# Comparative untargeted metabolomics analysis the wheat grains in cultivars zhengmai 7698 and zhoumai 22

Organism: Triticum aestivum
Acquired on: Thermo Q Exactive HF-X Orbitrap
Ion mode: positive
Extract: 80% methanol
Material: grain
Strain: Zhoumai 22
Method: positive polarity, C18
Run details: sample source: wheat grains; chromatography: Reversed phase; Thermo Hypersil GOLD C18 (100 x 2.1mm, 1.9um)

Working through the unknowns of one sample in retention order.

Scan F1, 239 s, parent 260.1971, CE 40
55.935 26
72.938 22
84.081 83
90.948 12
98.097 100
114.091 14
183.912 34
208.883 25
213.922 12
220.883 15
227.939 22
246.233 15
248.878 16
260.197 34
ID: Ion formula probably C12H26N3O3+. The spectrum may be mixed.

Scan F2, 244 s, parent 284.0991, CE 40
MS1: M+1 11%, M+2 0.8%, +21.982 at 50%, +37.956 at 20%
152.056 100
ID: Tentatively Guanosine, Nc1nc2c(ncn2C2OC(CO)C(O)C2O)c(=O)[nH]1 or a related isomer (C10H13N5O5, [M+H]+). Confidence 0.52.
Assigned peaks: 152.056 C5H6N5O+ (loss of C5H8O4)
Possible structures for C10H13N5O5 [M+H]+ (probability): 7% Guanosine, Nc1nc2c(ncn2C2OC(CO)C(O)C2O)c(=O)[nH]1; 4% Nc1[nH]c(=O)nc2c1ncn2C1(O)C(O)COC1CO; 89% not listed

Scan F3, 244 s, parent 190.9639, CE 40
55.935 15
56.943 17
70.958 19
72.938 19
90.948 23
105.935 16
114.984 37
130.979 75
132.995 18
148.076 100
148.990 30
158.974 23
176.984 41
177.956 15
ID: Reads as inorganic or metal-containing ion. Confidence 0.80. The spectrum may be mixed.

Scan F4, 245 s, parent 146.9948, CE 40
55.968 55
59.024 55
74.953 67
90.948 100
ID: Reads as inorganic or metal-containing ion. Confidence 0.65. The spectrum may be mixed.

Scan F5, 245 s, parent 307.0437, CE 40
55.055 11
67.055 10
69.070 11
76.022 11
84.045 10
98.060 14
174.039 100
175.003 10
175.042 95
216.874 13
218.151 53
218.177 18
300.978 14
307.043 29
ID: The ion is C10H12KN4O5+. Another ion of the same compound would help confirm this. The spectrum may be mixed.

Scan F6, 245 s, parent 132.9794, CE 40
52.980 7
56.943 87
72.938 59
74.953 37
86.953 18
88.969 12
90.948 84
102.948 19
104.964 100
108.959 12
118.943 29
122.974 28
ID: Reads as inorganic or metal-containing ion. Confidence 0.80. The spectrum may be mixed.

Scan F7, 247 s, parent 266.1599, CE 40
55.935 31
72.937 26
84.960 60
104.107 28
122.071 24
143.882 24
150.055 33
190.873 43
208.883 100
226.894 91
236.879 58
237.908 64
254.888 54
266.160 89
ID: Ion formula probably C11H24NO6+. This spectrum alone may not be enough to confirm it. Much of the strong signal is not assigned to this ion. The spectrum may be mixed.

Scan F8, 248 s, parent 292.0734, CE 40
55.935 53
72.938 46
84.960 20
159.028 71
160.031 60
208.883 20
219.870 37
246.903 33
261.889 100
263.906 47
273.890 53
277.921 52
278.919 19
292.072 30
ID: The ion is C10H12N4NaO5+. What was isolated is the M+1 isotope of that ion. The spectrum may be mixed.

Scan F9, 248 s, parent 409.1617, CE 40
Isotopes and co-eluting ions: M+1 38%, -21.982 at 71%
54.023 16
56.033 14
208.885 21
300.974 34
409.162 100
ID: Ion formula probably C22H26NaO6+. Another ion of the same compound would help confirm this.

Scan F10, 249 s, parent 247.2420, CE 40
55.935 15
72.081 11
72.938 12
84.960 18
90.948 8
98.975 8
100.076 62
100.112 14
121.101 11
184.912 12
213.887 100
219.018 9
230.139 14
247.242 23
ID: Ion formula probably C18H31+. May be an in-source fragment. Much of the strong signal is not assigned to this ion. The spectrum may be mixed.

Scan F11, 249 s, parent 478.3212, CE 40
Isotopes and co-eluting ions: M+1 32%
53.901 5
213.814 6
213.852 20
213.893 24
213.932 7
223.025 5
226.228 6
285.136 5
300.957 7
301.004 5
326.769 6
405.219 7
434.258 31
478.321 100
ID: Tentatively CCN=C1C=CC(=C(c2ccc(N(CC)CC)cc2)c2ccc(N(CC)CC)cc2)c2ccccc21 (C33H39N3, [M+H]+).

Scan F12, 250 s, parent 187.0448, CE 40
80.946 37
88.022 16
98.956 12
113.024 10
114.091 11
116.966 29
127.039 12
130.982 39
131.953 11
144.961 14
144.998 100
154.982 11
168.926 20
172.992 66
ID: Neutral losses: C3H6 to 144.998, C4H8 to 130.982. The spectrum may be mixed.

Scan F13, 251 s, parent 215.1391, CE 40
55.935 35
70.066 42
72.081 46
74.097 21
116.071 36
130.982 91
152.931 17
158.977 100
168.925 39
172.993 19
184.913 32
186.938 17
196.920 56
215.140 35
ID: Ion formula probably C10H19N2O3+. This spectrum alone may not be enough to confirm it. Much of the strong signal is not assigned to this ion. The spectrum may be mixed.

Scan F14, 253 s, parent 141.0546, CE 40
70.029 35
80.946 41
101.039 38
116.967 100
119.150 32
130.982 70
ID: Ion formula probably C7H9O3+. A better scan would help confirm this. Much of the strong signal is not assigned to this ion. The spectrum may be mixed.

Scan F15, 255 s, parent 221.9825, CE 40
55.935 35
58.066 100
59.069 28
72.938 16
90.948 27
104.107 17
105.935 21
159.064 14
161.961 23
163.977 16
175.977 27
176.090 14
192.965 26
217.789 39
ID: Reads as inorganic or metal-containing ion. Confidence 0.80. The spectrum may be mixed.

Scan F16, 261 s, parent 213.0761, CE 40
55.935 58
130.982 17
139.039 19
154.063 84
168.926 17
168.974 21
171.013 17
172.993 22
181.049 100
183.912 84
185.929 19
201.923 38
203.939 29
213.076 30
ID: Tentatively Methyl syringate, COC(=O)c1cc(OC)c(O)c(OC)c1 (C10H12O5, [M+H]+). Much of the strong signal is not assigned to this ion. The spectrum may be mixed.

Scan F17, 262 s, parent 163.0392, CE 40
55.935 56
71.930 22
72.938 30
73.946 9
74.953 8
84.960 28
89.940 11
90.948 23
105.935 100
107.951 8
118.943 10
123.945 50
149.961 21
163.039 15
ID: Reads as inorganic or metal-containing ion. Confidence 0.80. The spectrum may be mixed.

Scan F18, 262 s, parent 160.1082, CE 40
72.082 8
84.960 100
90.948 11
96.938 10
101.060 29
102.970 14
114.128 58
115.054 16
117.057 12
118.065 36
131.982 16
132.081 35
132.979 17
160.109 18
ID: Ion formula probably C6H14N3O2+. This spectrum alone may not be enough to confirm it. The spectrum may be mixed.

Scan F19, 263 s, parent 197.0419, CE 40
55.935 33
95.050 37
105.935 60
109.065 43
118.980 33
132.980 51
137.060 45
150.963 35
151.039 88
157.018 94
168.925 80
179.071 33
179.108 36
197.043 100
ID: Low-mass fragments fit 95.050 C6H7O+. The spectrum may be mixed.

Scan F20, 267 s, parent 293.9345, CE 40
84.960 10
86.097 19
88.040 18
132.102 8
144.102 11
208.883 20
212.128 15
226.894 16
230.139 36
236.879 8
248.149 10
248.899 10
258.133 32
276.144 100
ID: Reads as inorganic or metal-containing ion. A better scan would help confirm this. Confidence 0.78. The spectrum may be mixed.

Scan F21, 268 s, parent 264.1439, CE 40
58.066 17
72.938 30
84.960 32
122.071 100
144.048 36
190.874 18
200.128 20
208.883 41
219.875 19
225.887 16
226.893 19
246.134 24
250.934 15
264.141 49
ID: The ion is C11H22NO6+. A better scan would help confirm this. The spectrum may be mixed.

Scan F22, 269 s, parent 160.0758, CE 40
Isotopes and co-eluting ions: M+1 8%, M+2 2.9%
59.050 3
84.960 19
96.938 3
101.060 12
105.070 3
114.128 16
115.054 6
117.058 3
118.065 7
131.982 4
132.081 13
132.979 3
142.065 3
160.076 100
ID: Ion formula probably C10H10NO+. May be an in-source fragment.

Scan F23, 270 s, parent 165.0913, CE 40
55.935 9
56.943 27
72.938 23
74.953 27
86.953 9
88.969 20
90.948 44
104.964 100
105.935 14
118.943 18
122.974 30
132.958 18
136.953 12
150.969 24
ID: Reads as inorganic or metal-containing ion. Confidence 0.80. The spectrum may be mixed.

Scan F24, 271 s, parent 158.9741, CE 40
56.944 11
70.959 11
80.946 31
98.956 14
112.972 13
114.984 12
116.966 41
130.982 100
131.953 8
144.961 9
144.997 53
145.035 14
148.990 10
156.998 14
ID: Reads as inorganic or metal-containing ion. Confidence 0.80. The spectrum may be mixed.

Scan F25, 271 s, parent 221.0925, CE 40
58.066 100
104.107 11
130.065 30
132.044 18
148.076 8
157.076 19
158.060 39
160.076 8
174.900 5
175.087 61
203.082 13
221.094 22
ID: C11H13N2O3+; most likely C11H12N2O3 as [M+H]+. No structure assigned. Confidence 0.86. The spectrum may be mixed.
Assigned peaks: 221.094 precursor; 203.082 C11H11N2O2+ (loss of H2O); 175.087 C10H11N2O+ (loss of CH2O2); 160.076 C10H10NO+ (loss of CH3NO2); 158.060 C10H8NO+ (loss of CH5NO2); 157.076 C10H9N2+ (loss of CH2O2 + H2O); 148.076 C9H10NO+ (loss of C2H3NO2); 132.044 C8H6NO+ (loss of C3H7NO2); 130.065 C9H8N+ (loss of C2H5NO3); 58.066 C3H8N+ (loss of C8H5NO3)
Possible structures for C11H12N2O3 [M+H]+ (probability): 30% Oxindolylalanine, NC(CC1C(=O)Nc2ccccc21)C(=O)O; 15% 5-hydroxy-l-tryptophan, NC(Cc1c[nH]c2ccc(O)cc12)C(=O)O; 3% O=C(O)C1CC2c3ccccc3NOC2N1; 52% not listed

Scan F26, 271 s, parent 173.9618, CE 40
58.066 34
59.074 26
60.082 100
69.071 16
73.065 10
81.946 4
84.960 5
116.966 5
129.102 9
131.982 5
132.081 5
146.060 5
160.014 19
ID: No annotation. The spectrum may be mixed.

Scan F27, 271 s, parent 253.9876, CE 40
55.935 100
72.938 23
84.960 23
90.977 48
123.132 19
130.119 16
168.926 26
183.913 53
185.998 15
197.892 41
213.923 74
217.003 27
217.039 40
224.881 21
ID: Reads as inorganic or metal-containing ion. Confidence 0.65. The spectrum may be mixed.

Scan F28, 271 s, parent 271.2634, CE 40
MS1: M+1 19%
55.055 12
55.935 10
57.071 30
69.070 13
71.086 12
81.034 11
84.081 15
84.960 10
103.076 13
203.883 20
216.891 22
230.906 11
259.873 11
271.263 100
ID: Low-mass fragments fit 103.076 C5H11O2+, 71.086 C5H11+, 69.070 C5H9+, 57.071 C4H9+, 55.055 C4H7+.

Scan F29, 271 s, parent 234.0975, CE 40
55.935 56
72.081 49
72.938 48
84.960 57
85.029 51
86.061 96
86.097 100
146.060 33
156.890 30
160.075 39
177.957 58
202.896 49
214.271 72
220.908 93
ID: Ion formula probably C9H16NO6+. This spectrum alone may not be enough to confirm it. Much of the strong signal is not assigned to this ion. The spectrum may be mixed.
